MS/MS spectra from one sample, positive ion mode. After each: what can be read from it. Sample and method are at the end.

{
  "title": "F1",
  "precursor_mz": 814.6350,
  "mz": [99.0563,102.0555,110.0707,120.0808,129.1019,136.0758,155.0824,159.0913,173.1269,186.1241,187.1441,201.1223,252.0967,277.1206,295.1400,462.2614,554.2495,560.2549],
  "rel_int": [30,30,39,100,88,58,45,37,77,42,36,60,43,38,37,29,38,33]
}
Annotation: Fragments with one fitting formula: 159.0913 C10H11N2+, 136.0758 C8H10NO+, 120.0808 C8H10N+, 110.0707 C5H8N3+, 102.0555 C4H8NO2+. Possible markers: 159.0913 (tryptophan immonium), 136.0758 (tyrosine immonium), 120.0808 (phenylalanine immonium). Retention time: 6.2 min.

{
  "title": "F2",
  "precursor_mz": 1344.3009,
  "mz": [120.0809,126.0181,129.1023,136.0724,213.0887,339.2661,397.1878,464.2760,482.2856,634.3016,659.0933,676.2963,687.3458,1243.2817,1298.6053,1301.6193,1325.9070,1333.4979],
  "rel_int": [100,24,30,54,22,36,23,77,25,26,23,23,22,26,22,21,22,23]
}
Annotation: Fragments with one fitting formula: 129.1023 C6H13N2O+, 126.0181 C5H4NO3+, 120.0809 C8H10N+. Possible markers: 120.0809 (phenylalanine immonium). Retention time: 6.7 min.

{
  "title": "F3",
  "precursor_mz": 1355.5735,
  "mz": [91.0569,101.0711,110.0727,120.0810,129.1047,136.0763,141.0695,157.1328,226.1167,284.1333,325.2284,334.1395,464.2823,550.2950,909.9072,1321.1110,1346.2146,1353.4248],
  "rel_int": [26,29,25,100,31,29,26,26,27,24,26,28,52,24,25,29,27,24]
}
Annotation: Fragments with one fitting formula: 141.0695 C11H9+, 120.0810 C8H10N+, 101.0711 C4H9N2O+. Possible markers: 120.0810 (phenylalanine immonium). Retention time: 6.7 min.

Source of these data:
Source: Mus musculus
Acquired on: maXis
Study design: Control mouse dataset with aqueous (A) and organic (B) extraction fractions of numbered samples, plus chow, stool, control and QC samples. Runs are triplicate injections of each sample.
Preparation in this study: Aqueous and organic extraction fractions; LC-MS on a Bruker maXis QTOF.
Sample: extract: aqueous
Title: Mouse dataset
Accession: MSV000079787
